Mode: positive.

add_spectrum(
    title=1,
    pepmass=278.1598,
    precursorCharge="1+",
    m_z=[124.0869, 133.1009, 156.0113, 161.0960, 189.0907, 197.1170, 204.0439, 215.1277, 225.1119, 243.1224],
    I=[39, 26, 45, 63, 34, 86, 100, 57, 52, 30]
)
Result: Likely formula C12H20O6 ([M+NH4]+, ion C12H24NO6+). RT 2.6 min.
Peaks:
  133.1009 = C10H13+
  161.0960 = C11H13O+
  189.0907 = C12H13O2+ (H11NO4 lost)
  197.1170 = C11H17O3+ (CH7NO3 lost)
  215.1277 = C11H19O4+ (CH5NO2 lost)
  225.1119 = C12H17O4+ (2 H2O + NH3 lost)
  243.1224 = C12H19O5+ (H2O + NH3 lost)
Candidates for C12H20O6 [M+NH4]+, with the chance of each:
  O=C(O)CCCCCCCC(=O)CC(O)C(=O)O (in silico) 0.14
  8-[(2S,4S)-2,4-dihydroxy-3-oxooxolan-2-yl]octanoic acid, O=C(O)CCCCCCCC1(O)OCC(O)C1=O 0.09
  not listed 0.77

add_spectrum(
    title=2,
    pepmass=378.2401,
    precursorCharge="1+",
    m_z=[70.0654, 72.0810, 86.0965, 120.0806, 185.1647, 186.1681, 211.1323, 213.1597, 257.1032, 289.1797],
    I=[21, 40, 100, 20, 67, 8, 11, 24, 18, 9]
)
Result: Tentatively Ile-Val-Phe, CCC(C)C(N)C(=O)NC(C(=O)NC(Cc1ccccc1)C(=O)O)C(C)C or a related isomer (C20H31N3O4, [M+H]+). Likely class: Polypeptides. RT 2.6 min.
Peaks:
  70.0654 = C4H8N+
  72.0810 = C4H10N+
  86.0965 = C5H12N+
  120.0806 = C8H10N+
  185.1647 = C10H21N2O+
  211.1323 = C12H19O3+
  213.1597 = C11H21N2O2+
  289.1797 = C18H25O3+ (C2H7N3O lost)
Candidates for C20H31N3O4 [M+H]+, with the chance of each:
  Ile-Val-Phe, CCC(C)C(N)C(=O)NC(C(=O)NC(Cc1ccccc1)C(=O)O)C(C)C 0.44
  Leu-Val-Phe, CC(C)CC(N)C(=O)NC(C(=O)NC(Cc1ccccc1)C(=O)O)C(C)C 0.04
  Val-Ile-Phe, CCC(C)C(NC(=O)C(N)C(C)C)C(=O)NC(Cc1ccccc1)C(=O)O 0.03
  not listed 0.49

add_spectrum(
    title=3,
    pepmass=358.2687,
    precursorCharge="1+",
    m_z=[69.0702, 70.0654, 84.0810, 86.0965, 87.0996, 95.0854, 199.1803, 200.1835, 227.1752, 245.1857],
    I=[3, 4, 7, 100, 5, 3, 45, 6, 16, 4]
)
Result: Likely formula C18H35N3O4 ([M+H]+, ion C18H36N3O4+). RT 2.6 min.
Peaks:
  84.0810 = C5H10N+
  86.0965 = C5H12N+
  199.1803 = C11H23N2O+
  227.1752 = C12H23N2O2+
  245.1857 = C12H25N2O3+
Candidates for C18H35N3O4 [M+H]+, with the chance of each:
  Leu-leu-leu, CC(C)CC(N)C(=O)NC(CC(C)C)C(=O)NC(CC(C)C)C(=O)O 0.15
  Ile-Ile-Ile, CCC(C)C(N)C(=O)NC(C(=O)NC(C(=O)O)C(C)CC)C(C)CC 0.04
  not listed 0.81

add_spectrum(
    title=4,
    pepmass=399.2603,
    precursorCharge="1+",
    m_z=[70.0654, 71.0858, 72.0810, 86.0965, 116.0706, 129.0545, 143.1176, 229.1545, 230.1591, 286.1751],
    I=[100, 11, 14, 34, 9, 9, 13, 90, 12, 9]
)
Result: Tentatively CCC(C)C(NC(=O)C1CCCN1C(=O)C(NC(=O)C(C)N)C(C)C)C(=O)O or a related isomer (C19H34N4O5, [M+H]+). RT 2.5 min.
Peaks:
  70.0654 = C4H8N+
  71.0858 = C5H11+
  72.0810 = C4H10N+
  86.0965 = C5H12N+
  116.0706 = C5H10NO2+
  129.0545 = C6H9O3+
  143.1176 = C7H15N2O+
  229.1545 = C11H21N2O3+
  286.1751 = C13H24N3O4+
Candidates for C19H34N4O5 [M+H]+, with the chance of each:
  CCC(C)C(NC(=O)C1CCCN1C(=O)C(NC(=O)C(C)N)C(C)C)C(=O)O 0.36
  CC(C)CC(NC(=O)C1CCCN1C(=O)C(NC(=O)C(C)N)C(C)C)C(=O)O (in silico) 0.03
  not listed 0.61

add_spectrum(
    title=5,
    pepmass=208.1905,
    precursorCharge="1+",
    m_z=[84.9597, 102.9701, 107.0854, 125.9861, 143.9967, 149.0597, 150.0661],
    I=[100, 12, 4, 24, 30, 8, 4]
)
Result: Ion formula probably C10H26NO3+. This spectrum alone may not be enough to confirm it. Some main peaks are unassigned, so the spectrum may be mixed. RT 2.5 min.

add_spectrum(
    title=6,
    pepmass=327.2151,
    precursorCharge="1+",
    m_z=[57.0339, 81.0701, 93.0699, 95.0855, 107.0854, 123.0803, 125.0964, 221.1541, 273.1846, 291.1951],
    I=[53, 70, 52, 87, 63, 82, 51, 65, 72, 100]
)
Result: Neutral losses: 2 H2O to 291.1951, 3 H2O to 273.1846. Small ions: 125.0964 C8H13O+, 107.0854 C8H11+, 95.0855 C7H11+, 93.0699 C7H9+, 81.0701 C6H9+, 57.0339 C3H5O+. RT 2.6 min.

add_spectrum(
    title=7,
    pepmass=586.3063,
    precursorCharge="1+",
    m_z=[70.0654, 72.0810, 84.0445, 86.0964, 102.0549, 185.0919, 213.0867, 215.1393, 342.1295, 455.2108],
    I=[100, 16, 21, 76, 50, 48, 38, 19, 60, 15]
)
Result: Tentatively CCC(C)C(NC(=O)C(CC(=O)O)NC(=O)C(NC(=O)C1CCCN1C(=O)C(N)CCC(=O)O)C(C)CC)C(=O)O or a related isomer (C26H43N5O10, [M+H]+). Likely class: Polypeptides. RT 2.5 min.
Peaks:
  70.0654 = C4H8N+
  72.0810 = C4H10N+
  84.0445 = C4H6NO+
  86.0964 = C5H12N+
  102.0549 = C4H8NO2+
  185.0919 = C8H13N2O3+
  213.0867 = C9H13N2O4+
  215.1393 = C10H19N2O3+
  342.1295 = C14H20N3O7+
  455.2108 = C20H31N4O8+

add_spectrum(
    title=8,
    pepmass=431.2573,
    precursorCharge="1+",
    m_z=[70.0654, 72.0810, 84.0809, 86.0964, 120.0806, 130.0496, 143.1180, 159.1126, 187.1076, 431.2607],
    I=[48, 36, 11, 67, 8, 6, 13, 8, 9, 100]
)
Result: Tentative formulas, best first: C21H39N2O5S+ (90% of fragment height). Small ions: 130.0496 C5H8NO3+, 120.0806 C8H10N+, 86.0964 C5H12N+, 84.0809 C5H10N+, 72.0810 C4H10N+, 70.0654 C4H8N+. Commonly read as 86.0964 (leucine or isoleucine immonium), 84.0809 (lysine or pipecolate immonium), 70.0654 (proline immonium), though other structures fit. RT 2.4 min.

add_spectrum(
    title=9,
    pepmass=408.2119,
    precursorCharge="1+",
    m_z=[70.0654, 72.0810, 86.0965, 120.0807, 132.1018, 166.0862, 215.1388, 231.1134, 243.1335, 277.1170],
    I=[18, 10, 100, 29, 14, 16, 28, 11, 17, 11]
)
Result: Tentatively Ile-Glu-Phe, CCC(C)C(N)C(=O)NC(CCC(=O)O)C(=O)NC(Cc1ccccc1)C(=O)O or a related isomer (C20H29N3O6, [M+H]+). RT 2.4 min.
Peaks:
  70.0654 = C4H8N+
  72.0810 = C4H10N+
  86.0965 = C5H12N+
  120.0807 = C8H10N+
  132.1018 = C6H14NO2+
  166.0862 = C9H12NO2+
  215.1388 = C10H19N2O3+
  231.1134 = C13H15N2O2+
  243.1335 = C11H19N2O4+
  277.1170 = C14H17N2O4+
Candidates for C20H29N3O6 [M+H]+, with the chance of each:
  Ile-Glu-Phe, CCC(C)C(N)C(=O)NC(CCC(=O)O)C(=O)NC(Cc1ccccc1)C(=O)O 0.34
  Leu-Glu-Phe, CC(C)CC(N)C(=O)NC(CCC(=O)O)C(=O)NC(Cc1ccccc1)C(=O)O 0.09
  Glu-Ile-Phe, CCC(C)C(NC(=O)C(N)CCC(=O)O)C(=O)NC(Cc1ccccc1)C(=O)O 0.04
  not listed 0.53

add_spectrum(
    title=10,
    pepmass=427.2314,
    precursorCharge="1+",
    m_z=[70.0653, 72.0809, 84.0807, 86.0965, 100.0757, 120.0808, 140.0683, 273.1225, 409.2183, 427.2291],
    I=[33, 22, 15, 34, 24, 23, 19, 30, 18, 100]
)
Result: Tentative formulas, best first: C21H32N4NaO4+ (95% of fragment height). Small ions: 120.0808 C8H10N+, 86.0965 C5H12N+, 84.0807 C5H10N+, 72.0809 C4H10N+, 70.0653 C4H8N+. Commonly read as 120.0808 (phenylalanine immonium), 86.0965 (leucine or isoleucine immonium), 84.0807 (lysine or pipecolate immonium), though other structures fit. RT 2.6 min.

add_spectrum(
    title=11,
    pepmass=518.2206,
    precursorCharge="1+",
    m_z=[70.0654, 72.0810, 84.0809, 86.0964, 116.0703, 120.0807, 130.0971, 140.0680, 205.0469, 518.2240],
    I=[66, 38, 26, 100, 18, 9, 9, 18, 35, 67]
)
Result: Ion formula probably C22H33N5NaO8+. Another ion of the same compound would help confirm this. RT 2.5 min.
Peaks:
  70.0654 = C4H8N+
  72.0810 = C4H10N+
  84.0809 = C5H10N+
  86.0964 = C5H12N+
  116.0703 = C5H10NO2+
  120.0807 = C8H10N+
  130.0971 = C5H12N3O+
  140.0680 = C5H11NNaO2+
  205.0469 = C9H10NaO4+
  518.2240 = precursor

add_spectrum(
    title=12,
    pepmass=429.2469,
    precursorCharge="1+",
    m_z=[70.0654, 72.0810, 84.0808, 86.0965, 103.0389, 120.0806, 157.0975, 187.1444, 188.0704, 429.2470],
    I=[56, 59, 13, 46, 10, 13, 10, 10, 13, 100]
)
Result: Small ions: 120.0806 C8H10N+, 103.0389 C4H7O3+, 86.0965 C5H12N+, 84.0808 C5H10N+, 72.0810 C4H10N+, 70.0654 C4H8N+. Commonly read as 120.0806 (phenylalanine immonium), 86.0965 (leucine or isoleucine immonium), 84.0808 (lysine or pipecolate immonium), though other structures fit. RT 2.5 min.

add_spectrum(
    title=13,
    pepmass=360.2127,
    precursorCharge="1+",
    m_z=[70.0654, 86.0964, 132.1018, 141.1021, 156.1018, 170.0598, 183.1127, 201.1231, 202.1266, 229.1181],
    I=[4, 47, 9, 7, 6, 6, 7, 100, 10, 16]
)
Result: Tentatively Asp-Leu-Ile, CCC(C)C(NC(=O)C(CC(C)C)NC(=O)C(N)CC(=O)O)C(=O)O or a related isomer (C16H29N3O6, [M+H]+). Likely class: Polypeptides. RT 2.4 min.
Peaks:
  70.0654 = C4H8N+
  86.0964 = C5H12N+
  132.1018 = C6H14NO2+
  141.1021 = C7H13N2O+
  156.1018 = C8H14NO2+
  170.0598 = C11H8NO+
  183.1127 = C9H15N2O2+
  201.1231 = C9H17N2O3+
  229.1181 = C10H17N2O4+
Candidates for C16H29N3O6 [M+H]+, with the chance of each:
  Asp-Ile-Ile, CCC(C)C(NC(=O)C(NC(=O)C(N)CC(=O)O)C(C)CC)C(=O)O 0.11
  Asp-Leu-Ile, CCC(C)C(NC(=O)C(CC(C)C)NC(=O)C(N)CC(=O)O)C(=O)O 0.08
  Asp-Leu-Leu, CC(C)CC(NC(=O)C(CC(C)C)NC(=O)C(N)CC(=O)O)C(=O)O 0.07
  Asp-Ile-Leu, CCC(C)C(NC(=O)C(N)CC(=O)O)C(=O)NC(CC(C)C)C(=O)O 0.07
  not listed 0.67

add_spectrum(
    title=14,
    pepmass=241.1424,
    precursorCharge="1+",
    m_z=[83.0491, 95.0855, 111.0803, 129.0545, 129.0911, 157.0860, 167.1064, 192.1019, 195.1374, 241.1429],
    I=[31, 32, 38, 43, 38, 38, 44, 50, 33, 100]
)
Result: Likely formula C13H20O4 ([M+H]+, ion C13H21O4+). RT 2.6 min.
Peaks:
  83.0491 = C5H7O+
  95.0855 = C7H11+
  111.0803 = C7H11O+
  129.0545 = C6H9O3+
  129.0911 = C7H13O2+
  157.0860 = C8H13O3+ (C5H8O lost)
  167.1064 = C10H15O2+ (C3H6O2 lost)
  195.1374 = C12H19O2+ (CH2O2 lost)
  241.1429 = precursor

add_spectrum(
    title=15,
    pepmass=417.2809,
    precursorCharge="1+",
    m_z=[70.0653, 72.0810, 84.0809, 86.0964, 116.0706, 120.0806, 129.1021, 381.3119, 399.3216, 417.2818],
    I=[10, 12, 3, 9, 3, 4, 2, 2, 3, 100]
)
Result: Small ions: 120.0806 C8H10N+, 116.0706 C5H10NO2+, 86.0964 C5H12N+, 84.0809 C5H10N+, 72.0810 C4H10N+, 70.0653 C4H8N+. Commonly read as 120.0806 (phenylalanine immonium), 86.0964 (leucine or isoleucine immonium), 84.0809 (lysine or pipecolate immonium), though other structures fit. RT 2.6 min.

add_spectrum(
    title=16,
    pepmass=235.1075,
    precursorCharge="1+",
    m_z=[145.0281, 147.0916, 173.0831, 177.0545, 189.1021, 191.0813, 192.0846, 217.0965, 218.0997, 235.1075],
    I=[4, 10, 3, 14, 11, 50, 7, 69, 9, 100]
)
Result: [M+H]+ of C12H14N2O3; best candidate, uncertain: 4-(2-hydroxyethyl)-6,7-dimethyl-1H-quinoxaline-2,3-dione, Cc1cc2[nH]c(=O)c(=O)n(CCO)c2cc1C. RT 2.4 min.
Peaks:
  145.0281 = C9H5O2+ (C3H10N2O lost)
  147.0916 = C9H11N2+ (C3H4O3 lost)
  177.0545 = C10H9O3+ (C2H6N2 lost)
  189.1021 = C11H13N2O+ (CH2O2 lost)
  191.0813 = C10H11N2O2+ (C2H4O lost)
  217.0965 = C12H13N2O2+ (H2O lost)
  235.1075 = precursor
Candidates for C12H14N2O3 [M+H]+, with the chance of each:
  4-(2-hydroxyethyl)-6,7-dimethyl-1H-quinoxaline-2,3-dione, Cc1cc2[nH]c(=O)c(=O)n(CCO)c2cc1C 0.60
  6-methyl-4-morpholin-4-yl-1H-furo[3,4-c]pyridin-3-one, Cc1cc2c(c(N3CCOCC3)n1)C(=O)OC2 0.06
  not listed 0.34

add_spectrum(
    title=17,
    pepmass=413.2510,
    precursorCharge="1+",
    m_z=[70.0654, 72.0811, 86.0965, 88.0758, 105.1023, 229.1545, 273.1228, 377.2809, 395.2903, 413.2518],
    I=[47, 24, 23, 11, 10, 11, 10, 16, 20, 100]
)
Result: Small ions: 105.1023 C4H13N2O+, 88.0758 C4H10NO+, 86.0965 C5H12N+, 72.0811 C4H10N+, 70.0654 C4H8N+. Commonly read as 86.0965 (leucine or isoleucine immonium), 70.0654 (proline immonium), though other structures fit. RT 2.4 min.

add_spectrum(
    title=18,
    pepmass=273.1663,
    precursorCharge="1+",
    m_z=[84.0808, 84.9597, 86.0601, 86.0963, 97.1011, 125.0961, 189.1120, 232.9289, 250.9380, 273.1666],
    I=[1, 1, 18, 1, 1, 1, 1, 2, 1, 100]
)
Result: Reads as inorganic or metal-containing ion. This scan alone may not settle the call. RT 2.5 min.

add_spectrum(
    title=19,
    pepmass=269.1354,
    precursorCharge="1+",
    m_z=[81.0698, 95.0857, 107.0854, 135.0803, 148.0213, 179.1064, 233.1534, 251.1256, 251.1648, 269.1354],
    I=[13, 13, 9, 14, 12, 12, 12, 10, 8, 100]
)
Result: Neutral losses: H2O to 251.1256. Small ions: 107.0854 C8H11+, 95.0857 C7H11+, 81.0698 C6H9+. RT 2.5 min.

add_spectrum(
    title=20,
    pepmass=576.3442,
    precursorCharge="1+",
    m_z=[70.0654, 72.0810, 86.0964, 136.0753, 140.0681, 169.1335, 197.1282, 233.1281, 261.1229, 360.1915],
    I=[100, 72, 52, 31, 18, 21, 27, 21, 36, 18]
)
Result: Small ions: 86.0964 C5H12N+, 72.0810 C4H10N+, 70.0654 C4H8N+. Commonly read as 86.0964 (leucine or isoleucine immonium), 70.0654 (proline immonium), though other structures fit. RT 2.5 min.

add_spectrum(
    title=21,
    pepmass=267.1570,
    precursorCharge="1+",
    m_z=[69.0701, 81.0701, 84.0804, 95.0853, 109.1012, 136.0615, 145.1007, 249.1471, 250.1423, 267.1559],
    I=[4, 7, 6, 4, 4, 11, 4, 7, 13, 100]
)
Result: Neutral losses: H2O to 249.1471. Small ions: 145.1007 C11H13+, 109.1012 C8H13+, 95.0853 C7H11+, 84.0804 C5H10N+, 81.0701 C6H9+, 69.0701 C5H9+. Commonly read as 84.0804 (lysine or pipecolate immonium), though other structures fit. RT 2.6 min.

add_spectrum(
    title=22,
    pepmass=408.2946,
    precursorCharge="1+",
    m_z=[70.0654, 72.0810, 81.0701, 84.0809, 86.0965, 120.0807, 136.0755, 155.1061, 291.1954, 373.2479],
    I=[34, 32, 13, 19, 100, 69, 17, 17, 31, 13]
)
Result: Tentative formulas, best first: C20H42NO7+ (94% of fragment height). Assuming C20H42NO7+: fragment formulas: 291.1954 C18H27O3+, 155.1061 C9H15O2+, 81.0701 C6H9+. RT 2.6 min.

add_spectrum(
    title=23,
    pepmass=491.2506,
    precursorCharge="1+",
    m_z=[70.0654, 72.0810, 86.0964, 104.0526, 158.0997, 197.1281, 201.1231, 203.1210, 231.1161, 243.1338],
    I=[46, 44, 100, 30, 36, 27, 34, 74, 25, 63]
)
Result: Likely formula C24H34N4O7 ([M+H]+, ion C24H35N4O7+). This scan alone may not settle the call. RT 2.5 min.
Peaks:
  70.0654 = C4H8N+
  72.0810 = C4H10N+
  86.0964 = C5H12N+
  197.1281 = C10H17N2O2+
  201.1231 = C9H17N2O3+
  231.1161 = C18H15+
  243.1338 = C11H19N2O4+

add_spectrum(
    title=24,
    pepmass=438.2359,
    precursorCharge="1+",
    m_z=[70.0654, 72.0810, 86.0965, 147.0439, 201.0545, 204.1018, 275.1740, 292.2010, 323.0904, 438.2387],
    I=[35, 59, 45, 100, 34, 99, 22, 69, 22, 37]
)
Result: Tentatively Dicoumaroyl Spermidine, O=C(C=Cc1ccc(O)cc1)NCCCCNCCCNC(=O)C=Cc1ccc(O)cc1 or a related isomer (C25H31N3O4, [M+H]+). RT 2.5 min.
Peaks:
  70.0654 = C4H8N+
  72.0810 = C4H10N+
  86.0965 = C5H12N+
  147.0439 = C9H7O2+
  201.0545 = C12H9O3+
  204.1018 = C12H14NO2+
  275.1740 = C16H23N2O2+
  292.2010 = C16H26N3O2+
  438.2387 = precursor
Candidates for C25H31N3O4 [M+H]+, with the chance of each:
  Dicoumaroyl Spermidine, O=C(C=Cc1ccc(O)cc1)NCCCCNCCCNC(=O)C=Cc1ccc(O)cc1 0.49
  O=C1CC(c2ccc(O)cc2)NCCCN(C(=O)C=Cc2ccc(O)cc2)CCCCN1 0.09
  O=C1CC(c2ccc(O)cc2)NCCCCN(C(=O)C=Cc2ccc(O)cc2)CCCN1 (in silico) 0.03
  not listed 0.39

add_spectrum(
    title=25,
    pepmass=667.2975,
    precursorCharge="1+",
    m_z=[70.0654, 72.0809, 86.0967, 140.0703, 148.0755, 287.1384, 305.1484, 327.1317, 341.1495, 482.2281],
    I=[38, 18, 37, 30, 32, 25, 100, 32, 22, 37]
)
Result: Ion formula probably C34H43N4O10+. RT 2.6 min.
Peaks:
  70.0654 = C4H8N+
  72.0809 = C4H10N+
  86.0967 = C5H12N+
  140.0703 = C7H10NO2+
  148.0755 = C9H10NO+
  287.1384 = C16H19N2O3+
  305.1484 = C16H21N2O4+
  341.1495 = C19H21N2O4+
  482.2281 = C26H32N3O6+

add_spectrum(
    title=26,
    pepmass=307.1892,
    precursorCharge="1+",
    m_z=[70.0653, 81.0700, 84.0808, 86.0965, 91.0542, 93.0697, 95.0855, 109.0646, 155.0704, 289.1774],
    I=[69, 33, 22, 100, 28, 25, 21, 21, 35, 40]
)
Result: Small ions: 155.0704 C8H11O3+, 95.0855 C7H11+, 93.0697 C7H9+, 91.0542 C7H7+, 86.0965 C5H12N+, 84.0808 C5H10N+, 81.0700 C6H9+, 70.0653 C4H8N+. Commonly read as 91.0542 (benzyl or tropylium), 86.0965 (leucine or isoleucine immonium), 84.0808 (lysine or pipecolate immonium), though other structures fit. RT 2.5 min.

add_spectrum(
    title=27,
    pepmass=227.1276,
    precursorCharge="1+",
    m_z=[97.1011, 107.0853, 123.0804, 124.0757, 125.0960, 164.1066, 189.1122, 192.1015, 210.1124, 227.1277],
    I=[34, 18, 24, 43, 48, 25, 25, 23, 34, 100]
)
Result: Small ions: 107.0853 C8H11+, 97.1011 C7H13+. RT 2.6 min.

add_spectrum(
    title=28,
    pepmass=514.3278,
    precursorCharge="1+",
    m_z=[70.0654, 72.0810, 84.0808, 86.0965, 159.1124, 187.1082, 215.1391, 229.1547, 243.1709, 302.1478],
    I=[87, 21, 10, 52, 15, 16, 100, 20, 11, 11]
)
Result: Tentative formulas, best first: C29H44N3O5+ (93% of fragment height). Small ions: 86.0965 C5H12N+, 84.0808 C5H10N+, 72.0810 C4H10N+, 70.0654 C4H8N+. Commonly read as 86.0965 (leucine or isoleucine immonium), 70.0654 (proline immonium), though other structures fit. RT 2.5 min.

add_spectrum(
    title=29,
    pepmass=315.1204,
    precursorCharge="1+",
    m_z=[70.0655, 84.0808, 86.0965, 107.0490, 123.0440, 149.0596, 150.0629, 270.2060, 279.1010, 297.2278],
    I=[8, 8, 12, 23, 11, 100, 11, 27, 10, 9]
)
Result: Small ions: 86.0965 C5H12N+, 84.0808 C5H10N+, 70.0655 C4H8N+. RT 2.5 min.

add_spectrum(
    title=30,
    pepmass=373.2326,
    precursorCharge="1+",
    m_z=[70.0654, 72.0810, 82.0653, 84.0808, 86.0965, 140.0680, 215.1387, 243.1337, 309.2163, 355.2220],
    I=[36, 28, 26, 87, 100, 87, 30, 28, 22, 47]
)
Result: Ion formula probably C18H33N2O6+. RT 2.4 min.
Peaks:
  70.0654 = C4H8N+
  72.0810 = C4H10N+
  82.0653 = C5H8N+
  84.0808 = C5H10N+
  86.0965 = C5H12N+
  215.1387 = C10H19N2O3+
  243.1337 = C11H19N2O4+
  309.2163 = C17H29N2O3+ (CH2O2 + H2O lost)
  355.2220 = C18H31N2O5+ (H2O lost)

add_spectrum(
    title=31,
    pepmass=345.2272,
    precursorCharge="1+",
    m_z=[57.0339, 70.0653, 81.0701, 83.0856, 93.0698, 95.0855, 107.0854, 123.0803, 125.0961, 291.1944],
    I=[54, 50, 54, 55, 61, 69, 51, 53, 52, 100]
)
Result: Neutral losses: 3 H2O to 291.1944. Small ions: 107.0854 C8H11+, 95.0855 C7H11+, 93.0698 C7H9+, 83.0856 C6H11+, 81.0701 C6H9+, 70.0653 C4H8N+, 57.0339 C3H5O+. Commonly read as 70.0653 (proline immonium), though other structures fit. RT 2.6 min.

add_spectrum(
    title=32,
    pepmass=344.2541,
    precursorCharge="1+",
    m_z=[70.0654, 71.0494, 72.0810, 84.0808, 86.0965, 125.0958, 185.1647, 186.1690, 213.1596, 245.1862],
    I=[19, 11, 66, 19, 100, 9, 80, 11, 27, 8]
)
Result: Tentatively Val-Leu-Ile, CCC(C)C(NC(=O)C(CC(C)C)NC(=O)C(N)C(C)C)C(=O)O or a related isomer (C17H33N3O4, [M+H]+). Likely class: Polypeptides. RT 2.5 min.
Peaks:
  70.0654 = C4H8N+
  71.0494 = C4H7O+
  72.0810 = C4H10N+
  84.0808 = C5H10N+
  86.0965 = C5H12N+
  125.0958 = C8H13O+
  185.1647 = C10H21N2O+
  213.1596 = C11H21N2O2+
  245.1862 = C12H25N2O3+ (C5H9NO lost)
Candidates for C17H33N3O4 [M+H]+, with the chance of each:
  Val-Ile-Ile, CCC(C)C(NC(=O)C(NC(=O)C(N)C(C)C)C(C)CC)C(=O)O 0.06
  Val-Ile-Leu, CCC(C)C(NC(=O)C(N)C(C)C)C(=O)NC(CC(C)C)C(=O)O 0.04
  Val-Leu-Ile, CCC(C)C(NC(=O)C(CC(C)C)NC(=O)C(N)C(C)C)C(=O)O 0.03
  not listed 0.87

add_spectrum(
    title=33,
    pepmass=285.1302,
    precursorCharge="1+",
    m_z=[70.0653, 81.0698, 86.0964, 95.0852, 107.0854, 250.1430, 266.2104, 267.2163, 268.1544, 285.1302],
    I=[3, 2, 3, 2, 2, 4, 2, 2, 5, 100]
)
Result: Small ions: 107.0854 C8H11+, 95.0852 C7H11+, 86.0964 C5H12N+, 81.0698 C6H9+, 70.0653 C4H8N+. Commonly read as 86.0964 (leucine or isoleucine immonium), 70.0653 (proline immonium), though other structures fit. RT 2.6 min.

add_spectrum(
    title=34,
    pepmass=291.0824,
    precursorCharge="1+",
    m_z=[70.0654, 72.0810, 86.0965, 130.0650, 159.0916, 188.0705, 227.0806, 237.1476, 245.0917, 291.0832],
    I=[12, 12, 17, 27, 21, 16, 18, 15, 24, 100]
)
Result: Small ions: 86.0965 C5H12N+, 72.0810 C4H10N+, 70.0654 C4H8N+. Commonly read as 86.0965 (leucine or isoleucine immonium), 70.0654 (proline immonium), though other structures fit. RT 2.4 min.

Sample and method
Organism or sample type: Mus musculus
Instrument: Q Exactive
Preparation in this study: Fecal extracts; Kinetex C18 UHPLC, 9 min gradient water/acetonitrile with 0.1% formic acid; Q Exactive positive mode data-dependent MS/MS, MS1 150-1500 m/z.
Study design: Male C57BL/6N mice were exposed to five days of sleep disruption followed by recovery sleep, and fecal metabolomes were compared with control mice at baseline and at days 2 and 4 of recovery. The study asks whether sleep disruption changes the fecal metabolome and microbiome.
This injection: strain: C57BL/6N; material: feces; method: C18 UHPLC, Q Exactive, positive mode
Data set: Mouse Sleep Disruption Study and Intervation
Keywords: Sleep Disruption
